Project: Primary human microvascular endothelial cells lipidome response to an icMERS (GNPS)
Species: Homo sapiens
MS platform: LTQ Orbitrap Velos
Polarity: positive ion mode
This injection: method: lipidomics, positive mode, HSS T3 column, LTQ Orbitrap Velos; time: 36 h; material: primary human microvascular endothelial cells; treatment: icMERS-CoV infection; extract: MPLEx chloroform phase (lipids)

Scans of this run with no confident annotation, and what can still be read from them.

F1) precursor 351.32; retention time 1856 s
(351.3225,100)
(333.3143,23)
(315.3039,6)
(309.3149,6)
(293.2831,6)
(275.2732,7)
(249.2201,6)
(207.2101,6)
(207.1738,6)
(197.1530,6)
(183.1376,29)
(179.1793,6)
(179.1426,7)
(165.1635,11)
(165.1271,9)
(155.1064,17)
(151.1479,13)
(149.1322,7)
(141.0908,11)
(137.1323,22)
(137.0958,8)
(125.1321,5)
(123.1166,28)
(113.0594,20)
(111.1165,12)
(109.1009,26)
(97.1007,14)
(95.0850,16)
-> Small ions: 151.1479 C11H19+, 149.1322 C11H17+, 141.0908 C8H13O2+, 137.1323 C10H17+, 137.0958 C9H13O+, 125.1321 C9H17+, 123.1166 C9H15+, 113.0594 C6H9O2+, 111.1165 C8H15+, 109.1009 C8H13+, 97.1007 C7H13+, 95.0850 C7H11+.

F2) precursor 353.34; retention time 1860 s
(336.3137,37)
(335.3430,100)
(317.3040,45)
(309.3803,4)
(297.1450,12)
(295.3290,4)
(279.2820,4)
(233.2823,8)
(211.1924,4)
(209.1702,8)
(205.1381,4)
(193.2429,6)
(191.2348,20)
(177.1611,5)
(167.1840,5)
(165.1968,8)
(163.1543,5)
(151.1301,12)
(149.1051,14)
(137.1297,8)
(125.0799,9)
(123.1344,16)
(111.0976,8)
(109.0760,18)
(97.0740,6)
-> Small ions: 109.0760 C6H9N2+.

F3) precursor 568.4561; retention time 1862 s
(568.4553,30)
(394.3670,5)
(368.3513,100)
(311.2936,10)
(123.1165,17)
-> Small ions: 123.1165 C9H15+.

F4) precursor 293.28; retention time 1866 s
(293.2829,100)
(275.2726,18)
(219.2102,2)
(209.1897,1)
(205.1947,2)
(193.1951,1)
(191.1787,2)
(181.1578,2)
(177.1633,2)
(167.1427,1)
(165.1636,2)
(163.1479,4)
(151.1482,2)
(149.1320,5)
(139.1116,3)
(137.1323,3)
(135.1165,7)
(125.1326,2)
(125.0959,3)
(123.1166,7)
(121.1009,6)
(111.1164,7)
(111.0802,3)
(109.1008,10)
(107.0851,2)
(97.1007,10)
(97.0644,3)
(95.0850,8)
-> No confident match or formula.

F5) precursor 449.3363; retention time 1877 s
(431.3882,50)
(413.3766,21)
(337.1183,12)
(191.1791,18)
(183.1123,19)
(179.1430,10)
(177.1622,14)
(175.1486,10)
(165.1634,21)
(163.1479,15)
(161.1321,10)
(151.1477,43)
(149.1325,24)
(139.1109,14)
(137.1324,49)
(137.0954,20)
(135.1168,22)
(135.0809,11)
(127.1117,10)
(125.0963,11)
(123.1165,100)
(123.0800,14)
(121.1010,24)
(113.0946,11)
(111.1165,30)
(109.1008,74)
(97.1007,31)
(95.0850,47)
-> Small ions: 165.1634 C12H21+, 163.1479 C12H19+, 161.1321 C12H17+, 151.1477 C11H19+, 149.1325 C11H17+, 137.1324 C10H17+, 135.1168 C10H15+, 127.1117 C8H15O+, 125.0963 C8H13O+, 123.1165 C9H15+, 123.0800 C8H11O+, 121.1010 C9H13+, 111.1165 C8H15+, 109.1008 C8H13+, 97.1007 C7H13+, 95.0850 C7H11+.

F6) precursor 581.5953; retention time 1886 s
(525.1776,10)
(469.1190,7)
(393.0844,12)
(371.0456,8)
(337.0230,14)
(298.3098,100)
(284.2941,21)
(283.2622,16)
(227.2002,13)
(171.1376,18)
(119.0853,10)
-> Small ions: 171.1376 C10H19O2+, 119.0853 C9H11+.

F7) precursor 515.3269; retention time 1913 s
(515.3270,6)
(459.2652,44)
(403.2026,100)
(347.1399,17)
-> No annotation.

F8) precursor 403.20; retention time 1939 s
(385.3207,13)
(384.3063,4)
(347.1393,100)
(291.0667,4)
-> Unknown.

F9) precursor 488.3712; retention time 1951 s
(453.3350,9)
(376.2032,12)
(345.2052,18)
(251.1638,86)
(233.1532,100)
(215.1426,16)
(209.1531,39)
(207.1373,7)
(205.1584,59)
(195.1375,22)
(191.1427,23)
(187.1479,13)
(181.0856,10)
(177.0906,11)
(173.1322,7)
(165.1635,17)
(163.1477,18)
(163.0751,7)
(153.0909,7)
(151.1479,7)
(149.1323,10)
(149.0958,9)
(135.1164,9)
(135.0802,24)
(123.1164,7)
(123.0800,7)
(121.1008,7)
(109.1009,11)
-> Small ions: 173.1322 C13H17+, 165.1635 C12H21+, 163.1477 C12H19+, 151.1479 C11H19+, 149.1323 C11H17+, 149.0958 C10H13O+, 135.1164 C10H15+, 135.0802 C9H11O+, 123.1164 C9H15+, 123.0800 C8H11O+, 121.1008 C9H13+, 109.1009 C8H13+.

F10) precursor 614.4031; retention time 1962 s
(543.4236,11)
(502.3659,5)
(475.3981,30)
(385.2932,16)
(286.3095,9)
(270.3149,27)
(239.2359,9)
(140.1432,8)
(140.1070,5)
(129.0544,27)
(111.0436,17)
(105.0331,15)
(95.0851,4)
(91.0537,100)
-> Small ions: 140.1432 C9H18N+, 140.1070 C8H14NO+, 129.0544 C6H9O3+, 111.0436 C6H7O2+, 91.0537 C7H7+. Often a marker: 91.0537 (benzyl or tropylium); isomers are possible.

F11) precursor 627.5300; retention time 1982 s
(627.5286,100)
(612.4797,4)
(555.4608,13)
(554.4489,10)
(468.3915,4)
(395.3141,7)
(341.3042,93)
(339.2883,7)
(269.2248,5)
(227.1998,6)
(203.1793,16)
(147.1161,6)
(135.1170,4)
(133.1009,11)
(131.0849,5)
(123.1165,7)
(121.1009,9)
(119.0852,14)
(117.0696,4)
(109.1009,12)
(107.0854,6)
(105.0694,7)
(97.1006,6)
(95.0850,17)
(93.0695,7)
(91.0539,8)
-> Small ions: 147.1161 C11H15+, 133.1009 C10H13+, 131.0849 C10H11+, 123.1165 C9H15+, 121.1009 C9H13+, 119.0852 C9H11+, 109.1009 C8H13+, 107.0854 C8H11+, 105.0694 C8H9+, 97.1006 C7H13+, 95.0850 C7H11+, 93.0695 C7H9+, 91.0539 C7H7+.

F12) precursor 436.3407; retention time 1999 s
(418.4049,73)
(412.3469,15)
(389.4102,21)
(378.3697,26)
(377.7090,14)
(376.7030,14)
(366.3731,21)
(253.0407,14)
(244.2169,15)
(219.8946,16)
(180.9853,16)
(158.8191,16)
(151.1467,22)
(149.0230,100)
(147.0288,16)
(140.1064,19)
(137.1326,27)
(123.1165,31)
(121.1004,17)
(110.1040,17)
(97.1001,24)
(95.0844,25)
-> Small ions: 137.1326 C10H17+, 123.1165 C9H15+, 121.1004 C9H13+.

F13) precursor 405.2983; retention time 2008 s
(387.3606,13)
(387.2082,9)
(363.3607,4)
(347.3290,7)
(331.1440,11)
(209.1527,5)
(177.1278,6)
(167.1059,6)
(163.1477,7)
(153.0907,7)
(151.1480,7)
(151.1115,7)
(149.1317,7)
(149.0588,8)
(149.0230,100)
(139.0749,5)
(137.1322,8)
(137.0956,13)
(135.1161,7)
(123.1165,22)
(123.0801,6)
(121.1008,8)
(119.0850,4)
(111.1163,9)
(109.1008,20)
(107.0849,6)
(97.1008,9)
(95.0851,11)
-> Small ions: 163.1477 C12H19+, 151.1480 C11H19+, 151.1115 C10H15O+, 149.1317 C11H17+, 137.1322 C10H17+, 137.0956 C9H13O+, 135.1161 C10H15+, 123.1165 C9H15+, 123.0801 C8H11O+, 121.1008 C9H13+, 111.1163 C8H15+, 109.1008 C8H13+, 107.0849 C8H11+, 97.1008 C7H13+, 95.0851 C7H11+.

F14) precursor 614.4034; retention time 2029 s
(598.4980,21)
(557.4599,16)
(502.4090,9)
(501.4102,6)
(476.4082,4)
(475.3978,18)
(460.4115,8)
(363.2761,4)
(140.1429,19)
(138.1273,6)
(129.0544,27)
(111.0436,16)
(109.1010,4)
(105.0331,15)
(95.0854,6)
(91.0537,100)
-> Small ions: 140.1429 C9H18N+, 138.1273 C9H16N+, 129.0544 C6H9O3+, 111.0436 C6H7O2+, 95.0854 C7H11+, 91.0537 C7H7+. Often a marker: 91.0537 (benzyl or tropylium); isomers are possible.

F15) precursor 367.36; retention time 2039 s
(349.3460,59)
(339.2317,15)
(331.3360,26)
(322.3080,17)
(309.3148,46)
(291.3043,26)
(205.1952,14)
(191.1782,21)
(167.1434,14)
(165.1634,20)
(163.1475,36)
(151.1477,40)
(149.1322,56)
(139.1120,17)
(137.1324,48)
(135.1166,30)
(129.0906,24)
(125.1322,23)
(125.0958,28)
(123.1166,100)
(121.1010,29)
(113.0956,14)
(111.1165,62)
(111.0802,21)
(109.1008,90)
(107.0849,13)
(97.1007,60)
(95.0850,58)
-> Small ions: 167.1434 C11H19O+, 165.1634 C12H21+, 163.1475 C12H19+, 151.1477 C11H19+, 149.1322 C11H17+, 139.1120 C9H15O+, 137.1324 C10H17+, 135.1166 C10H15+, 129.0906 C7H13O2+, 125.1322 C9H17+, 125.0958 C8H13O+, 123.1166 C9H15+, 121.1010 C9H13+, 111.1165 C8H15+, 111.0802 C7H11O+, 109.1008 C8H13+, 107.0849 C8H11+, 97.1007 C7H13+, 95.0850 C7H11+.

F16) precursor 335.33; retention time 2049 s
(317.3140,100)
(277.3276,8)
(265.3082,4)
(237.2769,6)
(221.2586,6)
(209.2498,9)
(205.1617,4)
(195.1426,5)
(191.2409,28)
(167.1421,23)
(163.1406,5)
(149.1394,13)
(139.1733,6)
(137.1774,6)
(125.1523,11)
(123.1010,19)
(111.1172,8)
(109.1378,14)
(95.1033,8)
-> Small ions: 111.1172 C8H15+.

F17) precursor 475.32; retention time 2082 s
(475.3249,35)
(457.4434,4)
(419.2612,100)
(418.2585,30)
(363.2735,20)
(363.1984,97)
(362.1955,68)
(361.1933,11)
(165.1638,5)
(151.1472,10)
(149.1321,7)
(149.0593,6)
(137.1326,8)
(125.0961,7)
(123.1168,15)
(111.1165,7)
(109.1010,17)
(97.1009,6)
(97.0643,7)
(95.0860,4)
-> Small ions: 151.1472 C11H19+, 149.1321 C11H17+, 137.1326 C10H17+, 125.0961 C8H13O+, 123.1168 C9H15+, 111.1165 C8H15+, 109.1010 C8H13+, 97.1009 C7H13+.

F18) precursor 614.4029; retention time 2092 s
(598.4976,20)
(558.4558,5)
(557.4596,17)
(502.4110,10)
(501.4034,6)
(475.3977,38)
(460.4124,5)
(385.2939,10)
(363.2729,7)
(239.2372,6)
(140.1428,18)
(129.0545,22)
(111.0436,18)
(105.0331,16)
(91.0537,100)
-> Small ions: 140.1428 C9H18N+, 129.0545 C6H9O3+, 91.0537 C7H7+. Often a marker: 91.0537 (benzyl or tropylium); isomers are possible.

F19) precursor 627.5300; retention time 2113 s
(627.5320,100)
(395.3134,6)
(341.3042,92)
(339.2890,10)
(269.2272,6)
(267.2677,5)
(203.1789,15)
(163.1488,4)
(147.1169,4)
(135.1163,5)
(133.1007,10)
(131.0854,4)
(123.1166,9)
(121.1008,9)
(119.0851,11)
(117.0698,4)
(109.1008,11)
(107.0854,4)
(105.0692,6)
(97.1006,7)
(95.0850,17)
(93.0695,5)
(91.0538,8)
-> Small ions: 135.1163 C10H15+, 133.1007 C10H13+, 123.1166 C9H15+, 121.1008 C9H13+, 119.0851 C9H11+, 109.1008 C8H13+, 105.0692 C8H9+, 97.1006 C7H13+, 95.0850 C7H11+, 93.0695 C7H9+, 91.0538 C7H7+.
